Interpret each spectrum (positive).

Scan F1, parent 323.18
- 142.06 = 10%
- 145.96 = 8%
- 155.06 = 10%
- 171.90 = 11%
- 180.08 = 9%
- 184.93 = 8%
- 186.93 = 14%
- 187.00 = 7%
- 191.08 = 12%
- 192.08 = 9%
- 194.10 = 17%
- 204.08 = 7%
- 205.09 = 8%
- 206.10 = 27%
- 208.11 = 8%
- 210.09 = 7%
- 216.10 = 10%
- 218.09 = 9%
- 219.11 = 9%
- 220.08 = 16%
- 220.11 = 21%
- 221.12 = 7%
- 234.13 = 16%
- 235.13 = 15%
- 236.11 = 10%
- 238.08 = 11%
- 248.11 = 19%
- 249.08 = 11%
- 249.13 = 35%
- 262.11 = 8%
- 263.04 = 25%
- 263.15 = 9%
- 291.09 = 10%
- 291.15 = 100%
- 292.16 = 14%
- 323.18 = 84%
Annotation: Likely formula C20H22N2O2 ([M+H]+, ion C20H23N2O2+). (p = 0.80). RT 2.6 min.

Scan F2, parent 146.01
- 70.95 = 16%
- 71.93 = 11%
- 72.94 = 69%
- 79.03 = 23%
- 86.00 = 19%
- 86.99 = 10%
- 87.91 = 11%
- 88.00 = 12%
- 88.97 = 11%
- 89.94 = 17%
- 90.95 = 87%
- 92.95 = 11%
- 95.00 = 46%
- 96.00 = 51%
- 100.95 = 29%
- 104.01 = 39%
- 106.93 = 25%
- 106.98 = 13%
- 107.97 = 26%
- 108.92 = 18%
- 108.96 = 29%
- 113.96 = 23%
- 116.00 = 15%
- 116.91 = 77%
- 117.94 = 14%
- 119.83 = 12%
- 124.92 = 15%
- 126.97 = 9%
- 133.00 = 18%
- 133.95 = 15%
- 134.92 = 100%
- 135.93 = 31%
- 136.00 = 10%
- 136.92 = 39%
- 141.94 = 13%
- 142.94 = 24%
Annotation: Reads as inorganic or metal-containing ion. A better scan would help confirm this. (p = 0.77). RT 2.0 min.

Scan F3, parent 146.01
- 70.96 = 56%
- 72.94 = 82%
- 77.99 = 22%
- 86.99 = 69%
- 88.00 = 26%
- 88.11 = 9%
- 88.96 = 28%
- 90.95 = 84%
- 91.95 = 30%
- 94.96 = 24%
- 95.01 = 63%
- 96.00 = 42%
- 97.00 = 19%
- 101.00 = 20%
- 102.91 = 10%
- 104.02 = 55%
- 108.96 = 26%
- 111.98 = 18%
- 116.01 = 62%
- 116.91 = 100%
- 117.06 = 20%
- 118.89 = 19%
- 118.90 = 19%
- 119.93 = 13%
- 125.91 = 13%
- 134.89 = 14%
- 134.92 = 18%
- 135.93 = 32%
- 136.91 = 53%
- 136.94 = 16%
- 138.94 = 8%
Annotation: Reads as inorganic or metal-containing ion. A better scan would help confirm this. (p = 0.78). RT 1.5 min.

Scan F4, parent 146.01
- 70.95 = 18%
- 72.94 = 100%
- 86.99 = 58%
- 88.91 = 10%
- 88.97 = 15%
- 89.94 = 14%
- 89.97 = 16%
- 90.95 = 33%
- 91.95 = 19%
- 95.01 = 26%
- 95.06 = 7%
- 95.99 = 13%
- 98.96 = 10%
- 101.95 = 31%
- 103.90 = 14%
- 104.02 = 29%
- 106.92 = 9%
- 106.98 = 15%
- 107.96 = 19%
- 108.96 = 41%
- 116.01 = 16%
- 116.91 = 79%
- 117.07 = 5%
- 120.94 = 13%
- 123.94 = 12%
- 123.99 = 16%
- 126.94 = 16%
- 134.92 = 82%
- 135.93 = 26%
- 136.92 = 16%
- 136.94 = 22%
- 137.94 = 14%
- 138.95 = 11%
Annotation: Reads as inorganic or metal-containing ion. A better scan would help confirm this. (p = 0.77). RT 2.0 min.

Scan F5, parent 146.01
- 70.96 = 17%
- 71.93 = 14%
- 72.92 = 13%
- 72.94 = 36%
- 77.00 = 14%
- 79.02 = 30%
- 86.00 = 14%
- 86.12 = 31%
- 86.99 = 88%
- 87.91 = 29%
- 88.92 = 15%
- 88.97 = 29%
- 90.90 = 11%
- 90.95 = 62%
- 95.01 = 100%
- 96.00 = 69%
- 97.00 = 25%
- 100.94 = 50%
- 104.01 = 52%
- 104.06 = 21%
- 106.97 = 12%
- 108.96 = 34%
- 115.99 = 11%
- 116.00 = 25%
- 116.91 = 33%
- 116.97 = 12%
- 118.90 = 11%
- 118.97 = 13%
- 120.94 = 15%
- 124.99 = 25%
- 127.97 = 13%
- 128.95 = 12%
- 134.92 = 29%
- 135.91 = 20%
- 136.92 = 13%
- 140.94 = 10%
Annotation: Reads as inorganic or metal-containing ion. A better scan would help confirm this. (p = 0.78). RT 2.4 min.

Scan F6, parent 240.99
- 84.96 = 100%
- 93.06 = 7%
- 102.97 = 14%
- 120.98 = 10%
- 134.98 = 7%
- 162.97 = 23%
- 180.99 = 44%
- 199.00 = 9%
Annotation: Reads as inorganic or metal-containing ion. (p = 0.80). RT 1.4 min.

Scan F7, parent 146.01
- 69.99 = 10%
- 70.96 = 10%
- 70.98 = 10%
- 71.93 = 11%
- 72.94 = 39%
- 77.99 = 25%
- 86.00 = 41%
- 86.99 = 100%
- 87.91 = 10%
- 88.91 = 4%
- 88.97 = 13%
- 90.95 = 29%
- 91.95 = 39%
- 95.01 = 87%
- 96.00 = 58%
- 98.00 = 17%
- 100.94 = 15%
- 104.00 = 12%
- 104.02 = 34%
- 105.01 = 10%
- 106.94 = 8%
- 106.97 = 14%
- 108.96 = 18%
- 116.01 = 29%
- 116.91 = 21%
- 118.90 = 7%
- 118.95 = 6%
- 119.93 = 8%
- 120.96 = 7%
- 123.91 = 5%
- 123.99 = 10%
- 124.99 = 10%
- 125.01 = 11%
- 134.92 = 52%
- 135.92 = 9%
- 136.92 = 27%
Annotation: Reads as inorganic or metal-containing ion. A better scan would help confirm this. (p = 0.73). RT 1.6 min.

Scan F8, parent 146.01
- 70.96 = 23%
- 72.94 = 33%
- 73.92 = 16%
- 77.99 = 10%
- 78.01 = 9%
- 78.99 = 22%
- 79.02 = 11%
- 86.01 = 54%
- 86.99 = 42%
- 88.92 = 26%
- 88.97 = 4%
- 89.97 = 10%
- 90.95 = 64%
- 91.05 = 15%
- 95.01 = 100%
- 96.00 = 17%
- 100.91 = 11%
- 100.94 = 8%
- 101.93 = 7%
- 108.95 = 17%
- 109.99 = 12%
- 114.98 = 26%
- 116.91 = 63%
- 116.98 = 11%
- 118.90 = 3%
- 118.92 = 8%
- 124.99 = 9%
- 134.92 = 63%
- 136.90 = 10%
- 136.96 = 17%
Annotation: Reads as inorganic or metal-containing ion. A better scan would help confirm this. (p = 0.72). RT 1.3 min.

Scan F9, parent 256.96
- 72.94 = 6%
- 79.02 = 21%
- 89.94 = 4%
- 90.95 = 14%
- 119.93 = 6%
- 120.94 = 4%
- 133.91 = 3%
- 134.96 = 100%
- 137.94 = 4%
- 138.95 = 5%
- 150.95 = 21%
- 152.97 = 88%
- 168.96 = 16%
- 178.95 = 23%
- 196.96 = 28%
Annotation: Reads as inorganic or metal-containing ion. (p = 0.80). RT 1.4 min.

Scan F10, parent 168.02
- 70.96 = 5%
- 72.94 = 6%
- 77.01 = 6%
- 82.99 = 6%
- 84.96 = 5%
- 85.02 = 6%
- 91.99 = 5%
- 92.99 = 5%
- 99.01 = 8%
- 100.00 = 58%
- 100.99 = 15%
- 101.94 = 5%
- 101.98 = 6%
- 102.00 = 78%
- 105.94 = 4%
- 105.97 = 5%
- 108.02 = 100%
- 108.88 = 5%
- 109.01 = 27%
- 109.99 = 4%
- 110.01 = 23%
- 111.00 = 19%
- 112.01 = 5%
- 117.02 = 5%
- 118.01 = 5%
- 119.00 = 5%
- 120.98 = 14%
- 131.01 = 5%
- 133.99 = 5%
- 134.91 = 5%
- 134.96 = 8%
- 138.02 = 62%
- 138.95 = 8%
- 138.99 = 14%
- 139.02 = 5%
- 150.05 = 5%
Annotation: Probably not a sample metabolite as such: magnesium adduct ion, MgC5H8N2OS+. (p = 0.67). RT 1.6 min.

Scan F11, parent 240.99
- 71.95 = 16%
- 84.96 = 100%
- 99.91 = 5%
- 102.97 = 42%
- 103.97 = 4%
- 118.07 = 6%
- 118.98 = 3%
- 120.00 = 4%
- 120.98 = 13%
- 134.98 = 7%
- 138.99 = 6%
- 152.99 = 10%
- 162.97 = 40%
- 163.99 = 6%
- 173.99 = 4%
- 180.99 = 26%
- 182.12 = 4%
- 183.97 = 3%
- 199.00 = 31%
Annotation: Reads as inorganic or metal-containing ion. (p = 0.80). RT 1.7 min.

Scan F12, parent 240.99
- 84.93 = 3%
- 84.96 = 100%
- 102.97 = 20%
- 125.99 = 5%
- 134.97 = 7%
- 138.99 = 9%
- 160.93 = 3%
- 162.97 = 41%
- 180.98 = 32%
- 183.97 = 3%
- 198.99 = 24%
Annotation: Reads as inorganic or metal-containing ion. (p = 0.80). RT 1.6 min.

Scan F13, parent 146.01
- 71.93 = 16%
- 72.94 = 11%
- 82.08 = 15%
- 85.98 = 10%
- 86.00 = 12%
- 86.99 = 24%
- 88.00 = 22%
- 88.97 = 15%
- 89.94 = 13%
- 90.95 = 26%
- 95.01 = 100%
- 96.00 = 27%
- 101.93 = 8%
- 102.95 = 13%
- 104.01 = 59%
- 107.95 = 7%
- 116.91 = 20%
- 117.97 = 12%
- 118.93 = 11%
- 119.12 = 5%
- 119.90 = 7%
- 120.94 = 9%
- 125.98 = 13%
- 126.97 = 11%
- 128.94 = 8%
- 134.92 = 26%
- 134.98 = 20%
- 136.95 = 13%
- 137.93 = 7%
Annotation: Reads as inorganic or metal-containing ion. A better scan would help confirm this. (p = 0.75). RT 1.3 min.

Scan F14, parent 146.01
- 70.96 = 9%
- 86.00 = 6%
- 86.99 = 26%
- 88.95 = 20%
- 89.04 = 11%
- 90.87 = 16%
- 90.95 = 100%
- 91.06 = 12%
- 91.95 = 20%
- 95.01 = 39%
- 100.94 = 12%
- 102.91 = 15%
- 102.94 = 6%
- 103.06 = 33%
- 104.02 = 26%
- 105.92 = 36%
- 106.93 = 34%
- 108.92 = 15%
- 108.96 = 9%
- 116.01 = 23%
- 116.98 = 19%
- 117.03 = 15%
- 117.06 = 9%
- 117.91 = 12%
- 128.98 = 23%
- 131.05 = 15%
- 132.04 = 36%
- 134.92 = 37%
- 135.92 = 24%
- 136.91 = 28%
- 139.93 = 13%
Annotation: Reads as inorganic or metal-containing ion. A better scan would help confirm this. (p = 0.77). RT 1.8 min.

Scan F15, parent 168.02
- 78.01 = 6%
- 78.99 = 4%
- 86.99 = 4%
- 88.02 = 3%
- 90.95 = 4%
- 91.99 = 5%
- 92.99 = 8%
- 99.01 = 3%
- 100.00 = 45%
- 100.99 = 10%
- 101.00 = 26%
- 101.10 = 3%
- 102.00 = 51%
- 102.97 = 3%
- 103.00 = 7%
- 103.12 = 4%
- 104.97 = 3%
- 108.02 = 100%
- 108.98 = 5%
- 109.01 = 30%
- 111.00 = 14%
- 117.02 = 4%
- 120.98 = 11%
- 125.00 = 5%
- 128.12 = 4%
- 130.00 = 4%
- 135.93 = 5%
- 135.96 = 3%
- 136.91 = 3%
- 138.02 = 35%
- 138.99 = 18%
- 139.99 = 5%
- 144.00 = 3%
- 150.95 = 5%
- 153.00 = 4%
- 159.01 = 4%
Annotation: Probably not a sample metabolite as such: magnesium adduct ion, MgC5H8N2OS+. (p = 0.67). RT 1.7 min.

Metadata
MS platform: Maxis II HD Bruker q-TOF
Run type: standard
Dataset: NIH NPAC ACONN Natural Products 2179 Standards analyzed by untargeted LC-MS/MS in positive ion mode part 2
